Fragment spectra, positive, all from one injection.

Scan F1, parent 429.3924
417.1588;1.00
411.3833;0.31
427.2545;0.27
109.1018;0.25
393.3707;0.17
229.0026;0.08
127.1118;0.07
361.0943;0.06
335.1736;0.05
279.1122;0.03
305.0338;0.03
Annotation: Best ion formula, uncertain: C26H53O4+. Some main peaks are unassigned, so the spectrum may be mixed. RT = 272 s

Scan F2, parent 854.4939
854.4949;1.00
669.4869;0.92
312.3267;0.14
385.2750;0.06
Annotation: Best ion formula, uncertain: C48H73NO10P+. A better scan would help confirm this. RT = 264 s

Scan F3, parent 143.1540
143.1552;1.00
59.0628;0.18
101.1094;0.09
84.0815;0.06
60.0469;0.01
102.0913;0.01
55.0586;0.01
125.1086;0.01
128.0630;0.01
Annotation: Best ion formula, uncertain: C8H19N2+. This spectrum alone may not be enough to confirm it. RT = 233 s

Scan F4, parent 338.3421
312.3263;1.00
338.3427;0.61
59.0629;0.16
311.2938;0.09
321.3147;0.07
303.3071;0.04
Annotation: A weak lead: FA 22:1 amide, C22H43NO, [M+H]+. A better scan would help confirm this. RT = 231 s.
Peak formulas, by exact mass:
  338.3427 C22H44NO+ precursor
  321.3147 C22H41O+ (loss of NH3)
  312.3263 C20H42NO+ (loss of C2H2)

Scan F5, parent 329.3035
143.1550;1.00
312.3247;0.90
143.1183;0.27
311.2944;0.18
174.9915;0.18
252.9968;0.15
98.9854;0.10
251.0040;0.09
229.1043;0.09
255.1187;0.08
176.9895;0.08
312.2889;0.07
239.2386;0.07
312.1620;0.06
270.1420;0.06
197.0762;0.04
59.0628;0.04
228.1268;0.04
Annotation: Best ion formula, uncertain: C20H41O3+. RT = 234 s

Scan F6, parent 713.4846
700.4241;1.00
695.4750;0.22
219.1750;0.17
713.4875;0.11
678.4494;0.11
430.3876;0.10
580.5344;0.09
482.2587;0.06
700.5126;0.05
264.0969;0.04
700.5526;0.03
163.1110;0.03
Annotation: Mass differences fit H2O to 695.4750, H2O + NH3 to 678.4494. No formula scored well. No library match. RT = 240 s

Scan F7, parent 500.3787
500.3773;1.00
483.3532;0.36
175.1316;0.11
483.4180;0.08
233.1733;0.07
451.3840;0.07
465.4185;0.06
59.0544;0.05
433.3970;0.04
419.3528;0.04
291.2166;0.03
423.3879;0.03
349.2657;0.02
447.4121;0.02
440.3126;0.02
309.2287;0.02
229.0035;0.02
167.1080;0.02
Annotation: Best ion formula, uncertain: C24H54NO9+. This spectrum alone may not be enough to confirm it. RT = 265 s

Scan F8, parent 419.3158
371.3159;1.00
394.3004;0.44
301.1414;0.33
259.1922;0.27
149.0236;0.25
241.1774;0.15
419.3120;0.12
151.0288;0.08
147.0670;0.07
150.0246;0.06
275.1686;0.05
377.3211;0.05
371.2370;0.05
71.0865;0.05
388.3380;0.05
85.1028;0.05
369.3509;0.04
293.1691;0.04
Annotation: Best ion formula, uncertain: C26H43O4+. This spectrum alone may not be enough to confirm it. RT = 250 s

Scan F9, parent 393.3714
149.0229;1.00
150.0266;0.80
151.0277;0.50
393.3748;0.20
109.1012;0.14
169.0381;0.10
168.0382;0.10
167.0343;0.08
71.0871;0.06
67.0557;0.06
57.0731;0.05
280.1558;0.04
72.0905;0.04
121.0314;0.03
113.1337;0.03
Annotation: The ion is C26H49O2+. This ion alone may not settle the call. Some main peaks are unassigned, so the spectrum may be mixed. RT = 272 s

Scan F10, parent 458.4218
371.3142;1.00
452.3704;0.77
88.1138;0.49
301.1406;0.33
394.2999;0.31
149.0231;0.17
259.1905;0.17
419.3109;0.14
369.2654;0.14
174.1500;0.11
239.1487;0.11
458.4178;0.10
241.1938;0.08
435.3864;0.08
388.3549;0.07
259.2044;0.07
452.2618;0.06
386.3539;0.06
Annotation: Best ion formula, uncertain: C27H56NO4+. A better scan would help confirm this. Some main peaks are unassigned, so the spectrum may be mixed. RT = 250 s

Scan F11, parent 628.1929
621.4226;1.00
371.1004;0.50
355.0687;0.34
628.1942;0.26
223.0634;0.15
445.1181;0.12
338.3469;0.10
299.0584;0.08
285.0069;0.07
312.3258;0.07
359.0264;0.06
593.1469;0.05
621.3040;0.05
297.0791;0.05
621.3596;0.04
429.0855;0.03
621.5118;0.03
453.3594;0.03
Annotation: Reads as siloxane background ion. A better scan would help confirm this. RT = 233 s

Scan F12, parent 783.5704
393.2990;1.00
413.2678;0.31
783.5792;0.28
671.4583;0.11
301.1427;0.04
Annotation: C46H80NaO8+; most likely C46H80O8 as [M+Na]+. No structure assigned. RT = 248 s

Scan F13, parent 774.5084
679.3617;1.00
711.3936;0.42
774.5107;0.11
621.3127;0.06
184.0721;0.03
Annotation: Best ion formula, uncertain: C44H73NO8P+. A better scan would help confirm this. Some main peaks are unassigned, so the spectrum may be mixed. RT = 271 s

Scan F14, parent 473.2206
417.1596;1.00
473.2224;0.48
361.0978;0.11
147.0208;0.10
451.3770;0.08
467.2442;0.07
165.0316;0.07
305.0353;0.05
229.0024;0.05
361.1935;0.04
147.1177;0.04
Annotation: Mass differences fit C4H8 to 417.1596. Formula candidates: C23H39O6P2+ (score 0.20, explains 84%). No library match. RT = 273 s

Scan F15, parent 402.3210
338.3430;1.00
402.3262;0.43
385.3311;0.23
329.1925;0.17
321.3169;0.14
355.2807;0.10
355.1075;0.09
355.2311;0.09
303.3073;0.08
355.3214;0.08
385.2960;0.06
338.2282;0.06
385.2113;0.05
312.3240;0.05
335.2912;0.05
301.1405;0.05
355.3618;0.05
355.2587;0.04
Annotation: Best ion formula, uncertain: C22H44NO5+. RT = 235 s

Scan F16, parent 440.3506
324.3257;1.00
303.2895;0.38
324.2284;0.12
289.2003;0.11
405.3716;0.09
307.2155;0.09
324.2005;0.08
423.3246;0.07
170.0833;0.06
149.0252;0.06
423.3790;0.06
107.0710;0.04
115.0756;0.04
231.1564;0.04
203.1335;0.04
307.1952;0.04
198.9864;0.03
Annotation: Formula candidates: C24H46N3O4+ (score 0.40, explains 64%). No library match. RT = 241 s

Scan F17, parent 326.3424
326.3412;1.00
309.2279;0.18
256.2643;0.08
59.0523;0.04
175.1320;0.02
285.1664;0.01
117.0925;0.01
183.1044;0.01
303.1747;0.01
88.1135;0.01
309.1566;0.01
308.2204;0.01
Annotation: C21H44NO+; most likely C21H43NO as [M+H]+. No structure assigned. RT = 244 s

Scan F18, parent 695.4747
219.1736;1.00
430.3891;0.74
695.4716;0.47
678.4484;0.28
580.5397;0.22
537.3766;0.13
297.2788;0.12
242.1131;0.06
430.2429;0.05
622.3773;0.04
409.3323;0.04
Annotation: Best ion formula, uncertain: C40H63N4O6+. RT = 239 s.
Peak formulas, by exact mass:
  695.4716 C40H63N4O6+ precursor
  678.4484 C40H60N3O6+ (loss of NH3)
  537.3766 C38H49O2+ (loss of C2H14N4O4)
  430.3891 C25H52NO4+
  297.2788 C19H37O2+
  242.1131 C10H16N3O4+

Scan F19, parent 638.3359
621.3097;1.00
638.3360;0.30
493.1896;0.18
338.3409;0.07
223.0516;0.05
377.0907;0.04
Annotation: Mass differences fit NH3 to 621.3097. No formula scored well. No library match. RT = 270 s

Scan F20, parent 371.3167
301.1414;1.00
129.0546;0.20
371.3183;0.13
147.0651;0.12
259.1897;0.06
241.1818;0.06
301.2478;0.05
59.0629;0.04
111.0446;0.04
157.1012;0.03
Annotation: Best ion formula, uncertain: C22H43O4+. A better scan would help confirm this. Some main peaks are unassigned, so the spectrum may be mixed. RT = 249 s

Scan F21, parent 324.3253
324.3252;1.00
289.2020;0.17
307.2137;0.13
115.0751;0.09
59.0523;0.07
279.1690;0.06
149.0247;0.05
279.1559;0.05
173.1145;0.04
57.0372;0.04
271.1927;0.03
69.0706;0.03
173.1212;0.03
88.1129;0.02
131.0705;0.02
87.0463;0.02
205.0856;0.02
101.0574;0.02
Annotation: Small ions: 88.1129 C5H14N+, 69.0706 C5H9+. No formula scored well. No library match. RT = 241 s

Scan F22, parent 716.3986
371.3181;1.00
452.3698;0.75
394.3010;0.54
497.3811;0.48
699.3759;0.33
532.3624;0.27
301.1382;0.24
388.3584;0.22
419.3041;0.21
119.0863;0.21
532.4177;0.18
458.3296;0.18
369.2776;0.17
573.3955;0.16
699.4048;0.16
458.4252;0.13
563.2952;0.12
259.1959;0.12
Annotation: Mass differences fit NH3 to 699.3759. Small ions: 119.0863 C9H11+. No formula scored well. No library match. RT = 250 s

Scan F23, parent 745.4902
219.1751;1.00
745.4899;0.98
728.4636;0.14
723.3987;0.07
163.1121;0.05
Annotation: [M+NH4]+ of C44H61N3O6; best candidate, uncertain: CC(C)(C)c1cc(Cn2c(=O)n(Cc3cc(C(C)(C)C)c(O)c(C(C)(C)C)c3)c(=O)n(Cc3cc(C(C)(C)C)c(O)c(C(C)(C)C)c3)c2=O)ccc1O. RT = 250 s.
Peak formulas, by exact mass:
  745.4899 C44H65N4O6+ precursor
  728.4636 C44H62N3O6+ (loss of NH3)
  219.1751 C15H23O+
  163.1121 C11H15O+
Ranked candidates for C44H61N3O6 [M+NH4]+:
  CC(C)(C)c1cc(Cn2c(=O)n(Cc3cc(C(C)(C)C)c(O)c(C(C)(C)C)c3)c(=O)n(Cc3cc(C(C)(C)C)c(O)c(C(C)(C)C)c3)c2=O)ccc1O (0.67)
  other (0.33)

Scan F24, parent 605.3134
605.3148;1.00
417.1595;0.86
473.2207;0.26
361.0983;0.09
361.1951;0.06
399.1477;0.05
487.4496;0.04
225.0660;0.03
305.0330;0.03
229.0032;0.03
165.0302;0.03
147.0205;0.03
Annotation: C33H51O6P2+; most likely C33H50O6P2 as [M+H]+. No structure assigned. RT = 273 s.
Peak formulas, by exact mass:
  605.3148 C33H51O6P2+ precursor
  473.2207 C23H39O6P2+ (loss of C10H12)
  417.1595 C19H31O6P2+ (loss of C14H20)
  399.1477 C19H29O5P2+
  361.1951 C21H30O3P+
  361.0983 C15H23O6P2+
Ranked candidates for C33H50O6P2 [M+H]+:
  Bis (2,4-di-tert-butylphenyl) pentaerythritol diphosphite, CC(C)(C)c1ccc(OP2OCC3(CO2)COP(Oc2ccc(C(C)(C)C)cc2C(C)(C)C)OC3)c(C(C)(C)C)c1 (0.30)
  CC(C)(C)c1cccc(C(C)(C)C)c1OP1OCC2(CO1)COP(Oc1c(C(C)(C)C)cccc1C(C)(C)C)OC2 (0.11)
  CC(C)Cc1ccc(OP2OCC3(COP(Oc4ccc(C(C)(C)C)cc4CC(C)C)OC3)CO2)c(C(C)(C)C)c1 (0.08)
  other (0.51)

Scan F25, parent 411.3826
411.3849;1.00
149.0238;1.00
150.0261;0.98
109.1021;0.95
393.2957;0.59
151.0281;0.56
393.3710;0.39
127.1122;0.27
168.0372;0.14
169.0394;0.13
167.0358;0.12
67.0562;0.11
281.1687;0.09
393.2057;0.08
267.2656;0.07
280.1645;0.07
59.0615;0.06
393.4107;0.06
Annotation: C26H51O3+; most likely C26H50O3 as [M+H]+. No structure assigned. RT = 272 s

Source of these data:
Organism or sample type: Mus musculus
Run details: material: retinal tissue; method: QTOF positive mode; sex: female; genotype: ABCA1/ABCG1 double knockout, macrophage specific (LysM Cre); time: 1 year old
Title: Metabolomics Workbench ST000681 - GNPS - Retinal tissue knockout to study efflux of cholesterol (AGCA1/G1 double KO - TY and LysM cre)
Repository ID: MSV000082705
